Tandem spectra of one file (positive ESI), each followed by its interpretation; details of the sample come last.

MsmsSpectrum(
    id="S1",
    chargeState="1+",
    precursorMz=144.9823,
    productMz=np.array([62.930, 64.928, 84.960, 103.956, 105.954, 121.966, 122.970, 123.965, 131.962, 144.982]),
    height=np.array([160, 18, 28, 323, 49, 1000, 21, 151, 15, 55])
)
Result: Reads as inorganic or metal-containing ion. It comes off at 3.1 min.

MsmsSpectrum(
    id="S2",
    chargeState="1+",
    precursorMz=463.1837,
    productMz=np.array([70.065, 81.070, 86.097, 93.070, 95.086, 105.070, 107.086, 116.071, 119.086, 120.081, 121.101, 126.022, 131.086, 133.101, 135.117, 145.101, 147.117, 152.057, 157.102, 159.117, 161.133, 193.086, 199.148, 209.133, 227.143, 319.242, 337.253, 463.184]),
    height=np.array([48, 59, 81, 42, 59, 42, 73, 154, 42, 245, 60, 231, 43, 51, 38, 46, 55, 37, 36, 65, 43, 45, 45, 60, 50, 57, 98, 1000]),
    assignment=["C4H8N+", "C6H9+", "C5H12N+", "C7H9+", "C7H11+", "C8H9+", "C8H11+", "C5H10NO2+", "C9H11+", "C8H10N+", "", "", "C10H11+", "C10H13+", "C10H15+", "C11H13+", "C11H15+", "", "C12H13+", "C12H15+", "C12H17+", "C11H13O3+", "C15H19+", "C16H17+", "C16H19O+", "", "", "C24H28N2NaO6+ (precursor)"]
)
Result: Tentatively Diferuloyl putrescine, COc1cc(C=CC(=O)NCCCCNC(=O)C=Cc2ccc(O)c(OC)c2)ccc1O or a related isomer (C24H28N2O6, [M+Na]+). This ion alone may not settle the call. It comes off at 3.2 min.

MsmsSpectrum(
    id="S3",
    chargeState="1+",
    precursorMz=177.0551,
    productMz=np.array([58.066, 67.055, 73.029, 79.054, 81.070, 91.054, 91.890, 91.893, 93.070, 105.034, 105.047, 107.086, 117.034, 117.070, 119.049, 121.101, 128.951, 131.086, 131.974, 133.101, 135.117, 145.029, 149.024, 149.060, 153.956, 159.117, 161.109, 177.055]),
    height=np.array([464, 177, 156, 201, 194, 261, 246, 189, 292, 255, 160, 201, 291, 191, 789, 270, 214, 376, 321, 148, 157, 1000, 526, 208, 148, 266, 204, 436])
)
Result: Best ion formula, uncertain: C10H9O3+. Possibly formed in the source. It comes off at 3.3 min.

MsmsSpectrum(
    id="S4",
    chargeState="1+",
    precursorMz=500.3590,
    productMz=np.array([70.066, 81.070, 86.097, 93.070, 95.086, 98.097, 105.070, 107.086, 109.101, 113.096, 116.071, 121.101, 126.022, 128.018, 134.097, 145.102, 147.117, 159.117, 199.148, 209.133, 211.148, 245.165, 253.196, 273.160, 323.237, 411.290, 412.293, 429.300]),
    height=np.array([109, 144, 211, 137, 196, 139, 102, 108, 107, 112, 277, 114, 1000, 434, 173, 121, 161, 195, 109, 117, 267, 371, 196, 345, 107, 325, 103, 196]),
    assignment=["", "C6H9+", "", "C7H9+", "C7H11+", "", "C8H9+", "C8H11+", "C8H13+", "C7H13O+", "", "", "", "", "", "C11H13+", "C11H15+", "C12H15+", "C15H19+", "C16H17+", "C16H19+", "", "C19H25+", "", "", "C27H39O3+", "", "C27H41O4+"]
)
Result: Best ion formula, uncertain: C27H50NO7+. It comes off at 3.2 min.

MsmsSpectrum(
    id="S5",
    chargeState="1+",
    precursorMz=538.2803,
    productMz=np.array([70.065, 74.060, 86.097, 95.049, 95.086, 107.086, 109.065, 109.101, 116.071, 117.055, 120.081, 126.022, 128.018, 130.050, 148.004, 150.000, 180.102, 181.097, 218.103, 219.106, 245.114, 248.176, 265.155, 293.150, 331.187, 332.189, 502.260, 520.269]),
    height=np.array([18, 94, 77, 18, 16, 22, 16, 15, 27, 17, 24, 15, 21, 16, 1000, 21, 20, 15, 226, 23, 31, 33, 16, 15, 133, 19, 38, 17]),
    assignment=["", "C3H8NO+", "C5H12N+", "", "", "", "", "", "", "", "", "", "", "", "", "", "", "", "C9H16NO5+", "", "", "", "", "", "", "", "", ""]
)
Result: Best ion formula, uncertain: C26H45NNaO7S+. This ion alone may not settle the call. It comes off at 3.2 min.

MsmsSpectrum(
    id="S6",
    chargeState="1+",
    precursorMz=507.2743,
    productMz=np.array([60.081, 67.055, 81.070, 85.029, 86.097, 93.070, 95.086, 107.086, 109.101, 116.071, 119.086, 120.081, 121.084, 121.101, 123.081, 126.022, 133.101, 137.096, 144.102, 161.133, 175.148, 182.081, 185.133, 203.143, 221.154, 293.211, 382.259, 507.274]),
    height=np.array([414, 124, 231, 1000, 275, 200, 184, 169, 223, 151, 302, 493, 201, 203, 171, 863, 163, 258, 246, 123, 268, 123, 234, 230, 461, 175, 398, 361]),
    assignment=["C3H10N+", "C5H7+", "C6H9+", "C4H5O2+", "C5H12N+", "C7H9+", "C7H11+", "C8H11+", "C8H13+", "C5H10NO2+", "C9H11+", "C8H10N+", "", "", "C8H11O+", "C2H8NO3S+", "C10H13+", "C9H13O+", "C7H14NO2+", "C12H17+", "C13H19+", "C9H12NO3+", "C14H17+", "C14H19O+", "C14H21O2+", "C18H29O3+", "C21H36NO5+", "C23H43N2O8S+ (precursor)"]
)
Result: Best ion formula, uncertain: C23H43N2O8S+. It comes off at 3.2 min.

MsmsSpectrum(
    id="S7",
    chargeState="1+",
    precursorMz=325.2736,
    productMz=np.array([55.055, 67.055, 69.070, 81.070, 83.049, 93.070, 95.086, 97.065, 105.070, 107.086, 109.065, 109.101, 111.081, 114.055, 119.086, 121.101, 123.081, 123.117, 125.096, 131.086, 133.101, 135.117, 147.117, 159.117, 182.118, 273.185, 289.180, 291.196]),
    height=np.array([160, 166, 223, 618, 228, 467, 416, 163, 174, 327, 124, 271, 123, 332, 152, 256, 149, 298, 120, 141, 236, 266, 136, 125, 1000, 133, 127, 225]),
    assignment=["C4H7+", "C5H7+", "C5H9+", "C6H9+", "C5H7O+", "C7H9+", "C7H11+", "C6H9O+", "C8H9+", "C8H11+", "C7H9O+", "C8H13+", "C7H11O+", "", "C9H11+", "", "C8H11O+", "C9H15+", "C8H13O+", "C10H11+", "C10H13+", "C10H15+", "C11H15+", "C12H15+", "", "", "", ""]
)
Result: Ion C20H37O3+, likely [M+H]+ of C20H36O3; structure open. It comes off at 3.2 min.

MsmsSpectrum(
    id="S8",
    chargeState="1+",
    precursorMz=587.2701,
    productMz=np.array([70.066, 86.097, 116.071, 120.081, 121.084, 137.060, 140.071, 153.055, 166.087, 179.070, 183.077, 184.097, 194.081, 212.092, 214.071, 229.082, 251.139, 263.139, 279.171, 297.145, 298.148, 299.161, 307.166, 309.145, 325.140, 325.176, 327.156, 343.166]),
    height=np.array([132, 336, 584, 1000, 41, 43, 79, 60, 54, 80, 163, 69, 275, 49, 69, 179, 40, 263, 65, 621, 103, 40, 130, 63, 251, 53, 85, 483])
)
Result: Fragments with one fitting formula: 166.087 C9H12NO2+, 153.055 C8H9O3+, 140.071 C7H10NO2+, 120.081 C8H10N+, 116.071 C5H10NO2+, 86.097 C5H12N+, 70.066 C4H8N+. Commonly read as 120.081 (phenylalanine immonium), 86.097 (leucine or isoleucine immonium), though other structures fit. No formula scored well. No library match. It comes off at 3.2 min.

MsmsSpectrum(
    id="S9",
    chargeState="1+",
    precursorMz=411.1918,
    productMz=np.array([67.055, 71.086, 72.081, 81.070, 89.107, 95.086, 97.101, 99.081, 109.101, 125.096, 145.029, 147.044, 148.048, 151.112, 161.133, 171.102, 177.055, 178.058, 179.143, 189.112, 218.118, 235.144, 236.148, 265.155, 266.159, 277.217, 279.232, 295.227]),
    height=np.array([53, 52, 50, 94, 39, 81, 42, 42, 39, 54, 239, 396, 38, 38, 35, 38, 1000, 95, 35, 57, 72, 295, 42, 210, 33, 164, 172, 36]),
    assignment=["C5H7+", "C5H11+", "C4H10N+", "C6H9+", "", "C7H11+", "C7H13+", "C6H11O+", "", "C8H13O+", "C9H5O2+", "C9H7O2+ coumaroyl acylium", "", "", "", "", "C10H9O3+ feruloyl acylium", "", "", "C9H17O4+", "C13H16NO2+ (piece *CCCCNC(=O)C=Cc1ccc(O)cc1)", "C13H19N2O2+ (piece *NCCCCNC(=O)C=Cc1ccc(O)cc1)", "", "C14H21N2O3+", "", "", "", ""]
)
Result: [M+H]+ of C23H26N2O5, probably COc1cc(C=CC(=O)NCCCCNC(=O)C=Cc2ccc(O)cc2)ccc1O. Class: Cinnamic acids and derivatives. It comes off at 3.2 min.
Chance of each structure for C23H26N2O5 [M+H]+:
- 0.71 COc1cc(C=CC(=O)NCCCCNC(=O)C=Cc2ccc(O)cc2)ccc1O
- 0.04 Coumaroyl feruloylputrescine, COc1cc(C=CC(=O)N(CCCCN)C(=O)C=Cc2ccc(O)cc2)ccc1O
- 0.25 none of these

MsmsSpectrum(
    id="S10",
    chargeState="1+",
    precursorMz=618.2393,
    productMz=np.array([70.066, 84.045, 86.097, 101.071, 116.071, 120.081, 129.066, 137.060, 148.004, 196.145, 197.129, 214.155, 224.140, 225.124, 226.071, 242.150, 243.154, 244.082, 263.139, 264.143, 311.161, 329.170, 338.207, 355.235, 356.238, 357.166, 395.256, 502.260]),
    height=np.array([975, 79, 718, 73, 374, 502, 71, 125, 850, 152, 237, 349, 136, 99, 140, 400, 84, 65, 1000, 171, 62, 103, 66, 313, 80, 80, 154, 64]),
    assignment=["C4H8N+", "C4H6NO+", "C5H12N+", "", "C5H10NO2+", "C8H10N+", "", "C8H9O2+", "", "", "", "", "", "", "", "", "", "C10H14NO6+", "", "", "", "", "", "", "", "", "", ""]
)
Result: Ion C26H45NNaO10S2+, likely [M+Na]+ of C26H45NO10S2; structure open. Class: Steroids and steroid derivatives. A better scan would help confirm this. It comes off at 3.2 min.
Chance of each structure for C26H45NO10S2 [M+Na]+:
- 0.07 3-Sulfocholyltaurine, CC(CCC(=O)NCCS(=O)(=O)O)C1CCC2C3C(O)CC4CC(OS(=O)(=O)O)CCC4(C)C3CC(O)C12C
- 0.04 CC(CCC(=O)NCCS(=O)(=O)O)C1CCC2C3C(OS(=O)(=O)O)C(O)C4CC(O)CCC4(C)C3CCC12C
- 0.03 CC(CCC(=O)NCCS(=O)(=O)O)C1CCC2C3C(OS(=O)(=O)O)CC4CC(O)CCC4(C)C3CC(O)C12C
- 0.86 none of these

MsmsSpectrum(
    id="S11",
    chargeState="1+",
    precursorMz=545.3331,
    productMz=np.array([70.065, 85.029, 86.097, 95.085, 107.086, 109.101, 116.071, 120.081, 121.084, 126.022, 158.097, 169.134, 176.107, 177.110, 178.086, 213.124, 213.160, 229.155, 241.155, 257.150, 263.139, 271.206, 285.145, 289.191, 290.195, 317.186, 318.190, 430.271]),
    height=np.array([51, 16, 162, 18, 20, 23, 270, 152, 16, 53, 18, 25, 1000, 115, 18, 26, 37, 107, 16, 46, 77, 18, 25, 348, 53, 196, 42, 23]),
    assignment=["C4H8N+", "", "C5H12N+", "", "", "", "C5H10NO2+", "C8H10N+", "", "", "", "", "C11H14NO+", "", "", "", "", "C11H21N2O3+", "", "C12H21N2O4+", "C14H19N2O3+", "", "", "C17H25N2O2+", "", "C18H25N2O3+", "", ""]
)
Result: Ion C29H45N4O6+, likely [M+H]+ of C29H44N4O6; structure open. It comes off at 3.2 min.

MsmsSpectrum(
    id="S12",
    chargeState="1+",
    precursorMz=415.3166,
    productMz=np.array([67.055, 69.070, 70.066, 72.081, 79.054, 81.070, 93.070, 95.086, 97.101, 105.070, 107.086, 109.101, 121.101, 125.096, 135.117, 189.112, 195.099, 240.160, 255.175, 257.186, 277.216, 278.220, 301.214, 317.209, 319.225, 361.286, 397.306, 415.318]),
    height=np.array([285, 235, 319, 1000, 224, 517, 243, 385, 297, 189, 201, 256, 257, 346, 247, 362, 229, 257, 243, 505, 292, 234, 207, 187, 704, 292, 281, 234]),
    assignment=["C5H7+", "C5H9+", "C4H8N+", "C4H10N+", "C6H7+", "C6H9+", "C7H9+", "C7H11+", "C7H13+", "C8H9+", "C8H11+", "C8H13+", "", "C8H13O+", "C10H15+", "C9H17O4+", "", "C13H22NO3+", "", "C13H25N2O3+", "", "", "", "", "", "C22H37N2O2+", "C22H41N2O4+", "C22H43N2O5+ (precursor)"]
)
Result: Ion C22H43N2O5+, likely [M+H]+ of C22H42N2O5; structure open. A better scan would help confirm this. It comes off at 3.2 min.

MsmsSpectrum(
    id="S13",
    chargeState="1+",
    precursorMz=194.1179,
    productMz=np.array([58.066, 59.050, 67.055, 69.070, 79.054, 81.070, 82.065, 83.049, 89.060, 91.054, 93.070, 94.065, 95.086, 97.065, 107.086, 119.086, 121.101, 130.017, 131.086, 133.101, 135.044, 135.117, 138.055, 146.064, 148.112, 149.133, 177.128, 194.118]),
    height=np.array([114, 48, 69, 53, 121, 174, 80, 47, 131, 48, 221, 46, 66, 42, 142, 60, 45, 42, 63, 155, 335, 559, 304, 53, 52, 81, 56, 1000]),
    assignment=["C3H8N+", "C3H7O+", "C5H7+", "C5H9+", "C6H7+", "C6H9+", "C5H8N+", "C5H7O+", "", "C7H7+", "C7H9+", "C6H8N+", "C7H11+", "C6H9O+", "C8H11+", "C9H11+", "", "", "C10H11+", "C10H13+", "C8H7O2+", "C10H15+", "C7H8NO2+", "", "C10H14N+", "", "", "C11H16NO2+ (precursor)"]
)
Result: Ion C11H16NO2+, likely [M+H]+ of C11H15NO2; structure open. It comes off at 3.2 min.
Chance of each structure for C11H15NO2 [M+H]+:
- 0.15 Butyl 4-aminobenzoate, CCCCOC(=O)c1ccc(N)cc1
- 0.85 none of these

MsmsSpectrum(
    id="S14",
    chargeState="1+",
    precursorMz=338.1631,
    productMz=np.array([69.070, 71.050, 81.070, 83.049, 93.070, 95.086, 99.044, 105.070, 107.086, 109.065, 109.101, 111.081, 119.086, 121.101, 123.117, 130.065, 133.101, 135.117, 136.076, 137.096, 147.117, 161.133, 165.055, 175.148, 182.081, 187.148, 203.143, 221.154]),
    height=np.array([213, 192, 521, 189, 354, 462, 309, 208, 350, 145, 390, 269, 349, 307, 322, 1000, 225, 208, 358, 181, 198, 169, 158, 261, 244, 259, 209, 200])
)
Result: Fragments with one fitting formula: 161.133 C12H17+, 147.117 C11H15+, 137.096 C9H13O+, 136.076 C8H10NO+, 135.117 C10H15+, 133.101 C10H13+, 130.065 C9H8N+, 123.117 C9H15+, 119.086 C9H11+, 111.081 C7H11O+, 109.101 C8H13+, 109.065 C7H9O+, 107.086 C8H11+, 105.070 C8H9+, 99.044 C5H7O2+, 95.086 C7H11+, 93.070 C7H9+, 83.049 C5H7O+, 81.070 C6H9+, 71.050 C4H7O+, 69.070 C5H9+. Commonly read as 136.076 (tyrosine immonium), 130.065 (indole methylene), though other structures fit. Formula candidates: C17H25ClN3O2+ (100% of fragment height); C14H28NO6S+ (92% of fragment height). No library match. It comes off at 3.1 min.

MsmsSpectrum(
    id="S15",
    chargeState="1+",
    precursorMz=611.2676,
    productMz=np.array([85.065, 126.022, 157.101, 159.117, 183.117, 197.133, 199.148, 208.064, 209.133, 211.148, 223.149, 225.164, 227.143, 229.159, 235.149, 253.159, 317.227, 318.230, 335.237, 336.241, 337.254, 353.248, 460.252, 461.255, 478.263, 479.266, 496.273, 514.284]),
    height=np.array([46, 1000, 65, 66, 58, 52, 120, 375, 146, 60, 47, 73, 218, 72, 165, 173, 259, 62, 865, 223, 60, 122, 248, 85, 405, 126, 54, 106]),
    assignment=["C5H9O+", "C2H8NO3S+", "C12H13+", "C12H15+", "C14H15+", "C15H17+", "C15H19+", "C7H14NO4S+", "", "C16H19+", "", "C17H21+", "C16H19O+", "C16H21O+", "", "", "", "", "", "", "C24H33O+", "", "", "", "", "", "", "C26H44NO7S+"]
)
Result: Ion C26H47N2O10S2+, likely [M+NH4]+ of C26H43NO10S2; structure open. Class: Steroids and steroid derivatives. It comes off at 3.1 min.

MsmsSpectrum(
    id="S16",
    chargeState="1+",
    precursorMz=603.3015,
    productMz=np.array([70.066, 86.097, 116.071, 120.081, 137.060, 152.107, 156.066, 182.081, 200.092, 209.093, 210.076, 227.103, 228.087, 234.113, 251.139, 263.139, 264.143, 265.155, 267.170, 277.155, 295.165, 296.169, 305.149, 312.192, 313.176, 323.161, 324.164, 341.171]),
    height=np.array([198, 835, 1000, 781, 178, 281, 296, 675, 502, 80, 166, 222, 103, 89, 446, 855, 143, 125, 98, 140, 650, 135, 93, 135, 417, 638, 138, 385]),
    assignment=["C4H8N+", "C5H12N+", "C5H10NO2+", "C8H10N+", "C8H9O2+", "C9H14NO+", "C7H10NO3+", "C9H12NO3+", "C9H14NO4+", "C10H13N2O3+", "C10H12NO4+", "C10H15N2O4+", "C10H14NO5+", "C13H16NO3+", "C13H19N2O3+", "C14H19N2O3+", "", "C14H21N2O3+", "C14H23N2O3+", "C15H21N2O3+", "C15H23N2O4+", "", "C16H21N2O4+", "C15H26N3O4+", "C15H25N2O5+", "C16H23N2O5+", "", "C16H25N2O6+"]
)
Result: Ion C30H43N4O9+, likely [M+H]+ of C30H42N4O9; structure open. Class: Carboxylic acids and derivatives. It comes off at 3.2 min.

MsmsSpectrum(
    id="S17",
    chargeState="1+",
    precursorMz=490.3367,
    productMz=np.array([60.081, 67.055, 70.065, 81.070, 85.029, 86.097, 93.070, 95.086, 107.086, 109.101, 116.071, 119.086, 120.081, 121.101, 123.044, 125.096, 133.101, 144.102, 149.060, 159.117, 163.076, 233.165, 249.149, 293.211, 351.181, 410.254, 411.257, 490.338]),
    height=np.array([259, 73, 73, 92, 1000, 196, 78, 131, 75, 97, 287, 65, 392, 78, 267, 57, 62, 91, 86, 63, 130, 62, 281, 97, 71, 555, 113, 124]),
    assignment=["C3H10N+", "C5H7+", "C4H8N+", "C6H9+", "C4H5O2+", "C5H12N+", "C7H9+", "C7H11+", "C8H11+", "C8H13+", "C5H10NO2+", "C9H11+", "C8H10N+", "", "C7H7O2+", "C8H13O+", "C10H13+", "C7H14NO2+", "C9H9O2+", "C12H15+", "C10H11O2+", "", "C15H21O3+", "", "", "C22H36NO6+", "", "C25H48NO8+ (precursor)"]
)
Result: Tentatively the lipid CAR 18:1;O4 (C25H47NO8, [M+H]+). It comes off at 3.2 min.

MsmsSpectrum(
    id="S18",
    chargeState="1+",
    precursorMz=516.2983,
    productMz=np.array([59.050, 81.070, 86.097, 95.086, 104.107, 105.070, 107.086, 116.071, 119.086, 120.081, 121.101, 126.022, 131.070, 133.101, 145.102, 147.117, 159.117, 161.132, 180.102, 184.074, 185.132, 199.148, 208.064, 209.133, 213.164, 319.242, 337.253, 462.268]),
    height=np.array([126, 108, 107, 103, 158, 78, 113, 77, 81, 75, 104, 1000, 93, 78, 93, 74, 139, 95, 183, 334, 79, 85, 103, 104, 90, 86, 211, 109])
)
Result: Fragments with one fitting formula: 161.132 C12H17+, 159.117 C12H15+, 147.117 C11H15+, 145.102 C11H13+, 133.101 C10H13+, 131.070 C6H11O3+, 120.081 C8H10N+, 119.086 C9H11+, 116.071 C5H10NO2+, 107.086 C8H11+, 105.070 C8H9+, 104.107 C5H14NO+, 95.086 C7H11+, 86.097 C5H12N+, 81.070 C6H9+, 59.050 C3H7O+. Commonly read as 104.107 (choline), though other structures fit. Formula candidates: C26H46NO7S+ (100% of fragment height). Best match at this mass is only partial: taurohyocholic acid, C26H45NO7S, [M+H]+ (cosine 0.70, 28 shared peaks). It comes off at 3.3 min.

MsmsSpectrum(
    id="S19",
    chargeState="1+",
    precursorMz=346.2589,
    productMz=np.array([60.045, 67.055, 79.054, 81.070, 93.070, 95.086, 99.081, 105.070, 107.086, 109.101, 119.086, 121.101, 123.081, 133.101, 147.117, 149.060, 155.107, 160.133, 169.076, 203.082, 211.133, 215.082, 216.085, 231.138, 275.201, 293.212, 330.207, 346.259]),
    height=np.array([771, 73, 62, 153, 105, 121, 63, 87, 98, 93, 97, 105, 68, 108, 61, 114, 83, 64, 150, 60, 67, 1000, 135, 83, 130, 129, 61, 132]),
    assignment=["C2H6NO+", "C5H7+", "C6H7+", "C6H9+", "C7H9+", "C7H11+", "C6H11O+", "C8H9+", "C8H11+", "C8H13+", "C9H11+", "", "C8H11O+", "C10H13+", "C11H15+", "C9H9O2+", "C9H15O2+", "C8H18NO2+", "", "", "", "", "", "", "C18H27O2+", "C18H29O3+", "", "C18H36NO5+ (precursor)"]
)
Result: Best ion formula, uncertain: C18H36NO5+. It comes off at 3.2 min.

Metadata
Source: Mus musculus
MS platform: Q Exactive
Preparation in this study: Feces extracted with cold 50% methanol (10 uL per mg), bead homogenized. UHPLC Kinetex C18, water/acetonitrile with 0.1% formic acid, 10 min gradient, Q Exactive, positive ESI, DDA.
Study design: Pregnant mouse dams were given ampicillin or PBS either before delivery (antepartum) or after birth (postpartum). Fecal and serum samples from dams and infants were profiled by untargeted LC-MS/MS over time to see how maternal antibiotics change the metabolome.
Method: C18 positive mode DDA Q Exactive
Material: feces
Dataset: Maternal Infant Mouse Antibiotics
